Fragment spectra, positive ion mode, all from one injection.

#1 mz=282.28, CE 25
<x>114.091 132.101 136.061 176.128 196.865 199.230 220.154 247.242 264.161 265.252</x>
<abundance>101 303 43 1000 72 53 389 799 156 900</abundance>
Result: Not annotated. tR 0.5 min.

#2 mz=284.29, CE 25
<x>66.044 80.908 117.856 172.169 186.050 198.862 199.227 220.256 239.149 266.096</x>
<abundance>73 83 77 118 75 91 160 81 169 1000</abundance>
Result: Unassigned. tR 0.6 min.

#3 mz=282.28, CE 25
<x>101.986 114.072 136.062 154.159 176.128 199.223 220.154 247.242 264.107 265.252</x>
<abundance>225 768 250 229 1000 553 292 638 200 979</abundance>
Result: No confident match or formula. tR 0.6 min.

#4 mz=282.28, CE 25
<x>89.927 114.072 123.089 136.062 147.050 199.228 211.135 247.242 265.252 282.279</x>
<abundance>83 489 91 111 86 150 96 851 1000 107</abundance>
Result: No annotation. tR 0.8 min.

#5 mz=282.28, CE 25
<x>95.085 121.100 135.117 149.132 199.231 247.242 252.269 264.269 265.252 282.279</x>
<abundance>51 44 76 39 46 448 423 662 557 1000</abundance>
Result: Unknown. tR 1.2 min.

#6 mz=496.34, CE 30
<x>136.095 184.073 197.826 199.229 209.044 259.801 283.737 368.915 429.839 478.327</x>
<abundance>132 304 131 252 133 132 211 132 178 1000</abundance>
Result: Unassigned. tR 1.2 min.

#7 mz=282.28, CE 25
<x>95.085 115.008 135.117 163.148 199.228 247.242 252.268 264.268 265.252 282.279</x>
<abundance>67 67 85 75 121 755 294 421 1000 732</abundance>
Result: No annotation. tR 1.3 min.

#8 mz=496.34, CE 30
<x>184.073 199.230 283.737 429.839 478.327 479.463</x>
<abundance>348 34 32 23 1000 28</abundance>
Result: Unknown. tR 1.3 min.

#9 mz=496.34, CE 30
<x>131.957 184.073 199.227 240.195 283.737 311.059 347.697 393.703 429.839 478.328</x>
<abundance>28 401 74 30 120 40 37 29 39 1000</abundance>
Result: Unknown. tR 1.5 min.

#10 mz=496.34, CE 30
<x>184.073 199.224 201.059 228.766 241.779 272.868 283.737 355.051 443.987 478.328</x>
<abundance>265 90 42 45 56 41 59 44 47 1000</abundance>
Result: Unknown. tR 1.6 min.

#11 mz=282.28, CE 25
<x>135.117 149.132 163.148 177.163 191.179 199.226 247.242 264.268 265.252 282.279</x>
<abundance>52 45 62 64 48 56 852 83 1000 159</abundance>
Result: Unknown. tR 1.6 min.

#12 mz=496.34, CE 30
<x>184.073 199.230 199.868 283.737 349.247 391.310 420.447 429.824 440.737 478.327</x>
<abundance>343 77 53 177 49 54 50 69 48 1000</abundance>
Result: No confident match or formula. tR 1.7 min.

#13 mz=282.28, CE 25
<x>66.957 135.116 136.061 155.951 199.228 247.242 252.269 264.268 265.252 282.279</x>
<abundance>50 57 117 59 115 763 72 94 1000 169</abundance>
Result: Not annotated. tR 1.7 min.

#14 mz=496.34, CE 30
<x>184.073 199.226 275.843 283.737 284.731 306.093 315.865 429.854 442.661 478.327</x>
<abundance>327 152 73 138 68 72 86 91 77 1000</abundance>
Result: No confident match or formula. tR 1.8 min.

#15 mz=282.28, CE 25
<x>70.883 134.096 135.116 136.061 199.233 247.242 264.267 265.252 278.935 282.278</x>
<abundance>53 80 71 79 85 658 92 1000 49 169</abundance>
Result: Unknown. tR 1.8 min.

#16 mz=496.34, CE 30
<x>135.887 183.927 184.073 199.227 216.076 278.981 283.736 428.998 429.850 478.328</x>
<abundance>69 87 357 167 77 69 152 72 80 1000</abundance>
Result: Unknown. tR 1.9 min.

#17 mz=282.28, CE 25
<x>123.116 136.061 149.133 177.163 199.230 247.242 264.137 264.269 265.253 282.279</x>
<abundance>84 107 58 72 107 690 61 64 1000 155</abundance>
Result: Not annotated. The spectrum may be mixed. tR 1.9 min.

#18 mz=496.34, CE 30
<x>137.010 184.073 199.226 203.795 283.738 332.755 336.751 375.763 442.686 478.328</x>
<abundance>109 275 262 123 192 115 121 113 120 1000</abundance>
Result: Unknown. The spectrum may be mixed. tR 2.0 min.

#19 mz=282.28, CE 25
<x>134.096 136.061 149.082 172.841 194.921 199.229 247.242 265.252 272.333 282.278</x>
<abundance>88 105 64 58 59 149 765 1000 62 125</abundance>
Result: Unknown. The spectrum may be mixed. tR 2.0 min.

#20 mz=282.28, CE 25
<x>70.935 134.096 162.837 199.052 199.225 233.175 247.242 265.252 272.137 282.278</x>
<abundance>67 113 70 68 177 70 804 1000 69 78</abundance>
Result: Not annotated. tR 2.1 min.

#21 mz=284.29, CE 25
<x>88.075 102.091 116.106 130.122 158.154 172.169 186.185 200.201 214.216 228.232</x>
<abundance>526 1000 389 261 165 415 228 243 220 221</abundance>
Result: Not annotated. The spectrum may be mixed. tR 2.1 min.

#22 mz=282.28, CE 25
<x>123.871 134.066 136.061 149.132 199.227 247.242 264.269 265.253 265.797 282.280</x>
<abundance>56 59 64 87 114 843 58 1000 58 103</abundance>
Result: Unassigned. tR 2.2 min.

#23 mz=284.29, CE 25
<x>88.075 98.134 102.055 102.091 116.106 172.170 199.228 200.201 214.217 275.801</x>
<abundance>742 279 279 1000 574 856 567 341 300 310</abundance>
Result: Unassigned. tR 2.2 min.

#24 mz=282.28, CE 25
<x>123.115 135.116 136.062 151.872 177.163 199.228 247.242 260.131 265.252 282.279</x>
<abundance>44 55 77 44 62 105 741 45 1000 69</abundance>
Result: Not annotated. tR 2.2 min.

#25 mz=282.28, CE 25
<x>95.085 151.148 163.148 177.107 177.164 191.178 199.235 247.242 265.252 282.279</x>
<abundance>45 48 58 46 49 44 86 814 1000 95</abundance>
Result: Not annotated. The spectrum may be mixed. tR 2.3 min.

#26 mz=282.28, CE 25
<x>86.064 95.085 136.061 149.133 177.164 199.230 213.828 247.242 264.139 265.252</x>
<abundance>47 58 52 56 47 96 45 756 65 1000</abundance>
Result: No confident match or formula. tR 2.3 min.

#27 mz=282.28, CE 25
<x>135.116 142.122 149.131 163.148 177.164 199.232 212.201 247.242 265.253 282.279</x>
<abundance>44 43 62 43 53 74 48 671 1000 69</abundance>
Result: Unassigned. The spectrum may be mixed. tR 2.4 min.

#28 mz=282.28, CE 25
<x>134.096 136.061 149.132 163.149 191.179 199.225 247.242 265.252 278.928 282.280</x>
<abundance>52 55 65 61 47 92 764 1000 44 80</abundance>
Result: Not annotated. The spectrum may be mixed. tR 2.5 min.

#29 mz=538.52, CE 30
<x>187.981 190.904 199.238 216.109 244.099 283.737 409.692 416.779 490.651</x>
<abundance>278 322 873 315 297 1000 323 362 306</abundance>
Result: Reads as inorganic or metal-containing ion. (p = 0.65). tR 6.5 min.

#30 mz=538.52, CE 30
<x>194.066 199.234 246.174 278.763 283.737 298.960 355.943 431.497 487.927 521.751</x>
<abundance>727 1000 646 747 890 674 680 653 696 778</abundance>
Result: Reads as inorganic or metal-containing ion. (p = 0.65). tR 6.9 min.

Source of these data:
Organism: Homo sapiens
MS platform: Thermo LTQ XL
Material: lung tissue
Run type: standard
Method: reversed phase C18 UPLC, LTQ XL
Sample: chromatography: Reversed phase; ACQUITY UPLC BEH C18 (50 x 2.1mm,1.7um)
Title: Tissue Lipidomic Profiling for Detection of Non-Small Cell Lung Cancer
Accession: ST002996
